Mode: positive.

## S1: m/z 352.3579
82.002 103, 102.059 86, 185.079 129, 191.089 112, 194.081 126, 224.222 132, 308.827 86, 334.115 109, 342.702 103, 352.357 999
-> Tentative composition C23H46NO+. A better scan would help confirm this. tR 508 s.

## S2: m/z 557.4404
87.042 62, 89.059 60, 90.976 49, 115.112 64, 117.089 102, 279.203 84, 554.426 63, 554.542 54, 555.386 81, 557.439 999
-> Tentative composition C30H62NaO7+. This ion alone may not settle the call. tR 511 s.

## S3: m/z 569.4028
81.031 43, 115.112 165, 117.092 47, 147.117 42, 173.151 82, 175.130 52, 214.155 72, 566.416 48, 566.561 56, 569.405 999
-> Tentative composition C30H58NaO8+. A better scan would help confirm this. tR 512 s.

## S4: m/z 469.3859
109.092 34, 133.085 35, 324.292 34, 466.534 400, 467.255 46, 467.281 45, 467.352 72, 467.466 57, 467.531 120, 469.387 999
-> Tentative composition C26H54NaO5+. This ion alone may not settle the call. tR 513 s.

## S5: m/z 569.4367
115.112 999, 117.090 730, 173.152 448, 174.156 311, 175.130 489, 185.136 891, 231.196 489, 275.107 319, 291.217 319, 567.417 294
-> Small ions: 115.112 C7H15O+. tR 513 s.

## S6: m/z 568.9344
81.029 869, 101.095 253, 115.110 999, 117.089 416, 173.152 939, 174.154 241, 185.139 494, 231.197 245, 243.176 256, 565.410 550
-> No confident match or formula. tR 514 s.

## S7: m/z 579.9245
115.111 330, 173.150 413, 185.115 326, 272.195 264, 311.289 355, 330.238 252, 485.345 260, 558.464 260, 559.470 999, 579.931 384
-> Unknown. tR 515 s.

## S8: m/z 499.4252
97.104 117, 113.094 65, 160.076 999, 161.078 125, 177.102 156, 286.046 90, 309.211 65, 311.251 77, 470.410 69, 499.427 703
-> Tentatively N-behenoyl-5-hydroxytryptamide, CCCCCCCCCCCCCCCCCCCCCC(=O)NCCc1c[nH]c2ccc(O)cc12 or a related isomer (C32H54N2O2, [M+H]+). Likely class: Indoles and derivatives. tR 515 s.
Possible structures for C32H54N2O2 [M+H]+ (probability): 52% N-behenoyl-5-hydroxytryptamide, CCCCCCCCCCCCCCCCCCCCCC(=O)NCCc1c[nH]c2ccc(O)cc12 | 3% CCCCCCCCCCCCCCCCCCCCCC(=O)NCCc1c[nH]c2cc(O)ccc12 (in silico) | 45% other
Peak formulas, by exact mass: 160.076 = C10H10NO+ | 499.427 = C32H55N2O2+ precursor

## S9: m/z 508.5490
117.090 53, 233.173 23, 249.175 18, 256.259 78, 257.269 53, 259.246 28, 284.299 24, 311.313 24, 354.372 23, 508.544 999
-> No annotation. tR 516 s.

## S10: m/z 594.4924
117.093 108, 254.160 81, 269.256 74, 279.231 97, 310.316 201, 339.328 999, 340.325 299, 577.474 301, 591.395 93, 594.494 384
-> Tentative composition C32H68NO8+. This ion alone may not settle the call. Some main peaks are unassigned, so the spectrum may be mixed. tR 519 s.

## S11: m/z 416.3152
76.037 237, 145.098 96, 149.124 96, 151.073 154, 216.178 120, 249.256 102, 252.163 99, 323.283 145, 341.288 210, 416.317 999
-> Tentative composition C26H42NO3+. tR 519 s.

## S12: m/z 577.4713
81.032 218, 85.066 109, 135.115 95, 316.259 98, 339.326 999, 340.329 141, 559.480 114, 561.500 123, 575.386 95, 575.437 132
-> Tentative composition C32H65O8+. A better scan would help confirm this. tR 519 s.
Peak formulas, by exact mass: 339.326 = C22H43O2+

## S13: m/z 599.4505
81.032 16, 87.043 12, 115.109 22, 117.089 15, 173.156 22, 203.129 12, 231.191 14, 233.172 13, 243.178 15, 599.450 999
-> Tentative composition C32H64NaO8+. This ion alone may not settle the call. tR 521 s.

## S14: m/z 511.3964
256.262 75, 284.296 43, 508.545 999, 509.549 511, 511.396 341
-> Tentative composition C28H56NaO6+. A better scan would help confirm this. Some main peaks are unassigned, so the spectrum may be mixed. tR 522 s.

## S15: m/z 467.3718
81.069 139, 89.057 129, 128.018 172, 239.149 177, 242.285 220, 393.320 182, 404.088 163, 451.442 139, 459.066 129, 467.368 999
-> Tentative composition C26H52NaO5+. This ion alone may not settle the call. tR 524 s.

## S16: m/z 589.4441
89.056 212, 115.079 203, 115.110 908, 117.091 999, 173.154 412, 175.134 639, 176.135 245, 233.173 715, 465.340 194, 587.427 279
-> Tentative composition C36H61O6+. A better scan would help confirm this. tR 524 s.

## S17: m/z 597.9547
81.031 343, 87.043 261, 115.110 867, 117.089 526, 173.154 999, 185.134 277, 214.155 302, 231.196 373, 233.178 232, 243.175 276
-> Small ions: 173.154 C10H21O2+. tR 525 s.

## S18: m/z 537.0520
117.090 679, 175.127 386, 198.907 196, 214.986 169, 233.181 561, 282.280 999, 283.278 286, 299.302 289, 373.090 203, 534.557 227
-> Unknown. tR 527 s.

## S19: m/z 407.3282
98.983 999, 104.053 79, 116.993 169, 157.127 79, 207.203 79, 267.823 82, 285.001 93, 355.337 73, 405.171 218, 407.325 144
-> Tentative composition C22H48O4P+. tR 528 s.
Possible structures for C22H47O4P [M+H]+ (probability): 14% hexyl bis(6-methylheptyl) phosphate, CCCCCCOP(=O)(OCCCCCC(C)C)OCCCCCC(C)C | 7% diheptyl octyl phosphate, CCCCCCCCOP(=O)(OCCCCCCC)OCCCCCCC | 6% decyl dihexyl phosphate, CCCCCCCCCCOP(=O)(OCCCCCC)OCCCCCC | 4% bis(2-ethylhexyl) hexyl phosphate, CCCCCCOP(=O)(OCC(CC)CCCC)OCC(CC)CCCC | 69% other
Peak formulas, by exact mass: 98.983 = H4O4P+ | 407.325 = C22H48O4P+ precursor

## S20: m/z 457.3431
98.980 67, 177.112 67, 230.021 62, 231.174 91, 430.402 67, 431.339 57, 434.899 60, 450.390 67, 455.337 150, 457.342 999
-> Tentative composition C28H45N2O3+. A better scan would help confirm this. tR 530 s.

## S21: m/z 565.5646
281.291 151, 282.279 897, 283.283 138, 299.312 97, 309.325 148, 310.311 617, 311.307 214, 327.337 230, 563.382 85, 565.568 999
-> Tentatively N-[2-(hexadecanoylamino)ethyl]octadecanamide, CCCCCCCCCCCCCCCCCC(=O)NCCNC(=O)CCCCCCCCCCCCCCC or a related isomer (C36H72N2O2, [M+H]+). tR 534 s.
Possible structures for C36H72N2O2 [M+H]+ (probability): 70% N-[2-(hexadecanoylamino)ethyl]octadecanamide, CCCCCCCCCCCCCCCCCC(=O)NCCNC(=O)CCCCCCCCCCCCCCC | 30% other
Peak formulas, by exact mass: 282.279 = C18H36NO+ | 309.325 = C20H41N2+ | 310.311 = C20H40NO+ | 327.337 = C20H43N2O+ | 565.568 = C36H73N2O2+ precursor

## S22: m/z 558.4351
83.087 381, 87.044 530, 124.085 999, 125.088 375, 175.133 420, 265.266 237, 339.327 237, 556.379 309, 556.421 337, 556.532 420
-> Small ions: 87.044 C4H7O2+. tR 534 s.

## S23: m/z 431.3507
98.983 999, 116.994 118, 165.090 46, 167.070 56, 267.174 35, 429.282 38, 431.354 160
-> Tentative composition C28H47O3+. A better scan would help confirm this. Some main peaks are unassigned, so the spectrum may be mixed. tR 535 s.

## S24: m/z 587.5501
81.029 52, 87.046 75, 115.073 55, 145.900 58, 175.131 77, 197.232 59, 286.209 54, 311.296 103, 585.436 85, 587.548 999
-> Tentative composition C36H72N2NaO2+. This ion alone may not settle the call. tR 537 s.

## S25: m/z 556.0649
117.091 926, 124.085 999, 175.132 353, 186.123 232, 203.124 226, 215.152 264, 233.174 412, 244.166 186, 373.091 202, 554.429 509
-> Small ions: 117.091 C6H13O2+. tR 538 s.

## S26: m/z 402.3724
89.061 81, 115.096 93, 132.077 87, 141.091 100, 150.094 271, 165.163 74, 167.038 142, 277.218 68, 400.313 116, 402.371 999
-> Tentative composition C27H48NO+. A better scan would help confirm this. tR 545 s.

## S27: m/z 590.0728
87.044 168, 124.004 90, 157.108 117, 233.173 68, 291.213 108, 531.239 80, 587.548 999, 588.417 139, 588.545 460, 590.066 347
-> Reads as inorganic or metal-containing ion. A better scan would help confirm this. tR 547 s.

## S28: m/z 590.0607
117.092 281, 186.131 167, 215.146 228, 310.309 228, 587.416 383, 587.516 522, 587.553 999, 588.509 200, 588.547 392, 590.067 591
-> Small ions: 117.092 C6H13O2+. tR 555 s.

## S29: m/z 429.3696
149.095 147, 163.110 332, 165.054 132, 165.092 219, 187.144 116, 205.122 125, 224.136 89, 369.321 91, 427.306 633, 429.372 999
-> The ion is C29H49O2+. A better scan would help confirm this. tR 557 s.

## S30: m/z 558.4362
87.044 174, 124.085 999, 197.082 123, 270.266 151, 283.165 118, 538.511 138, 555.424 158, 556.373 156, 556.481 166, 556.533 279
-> Small ions: 87.044 C4H7O2+. tR 560 s.

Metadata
Sample origin: Homo sapiens
MS platform: maXis impact HD
Method: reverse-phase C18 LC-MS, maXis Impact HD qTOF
Material: stool (fecal swab)
Extract: 90% ethanol-water
Title: American Gut Phase 1 - Metabolomics
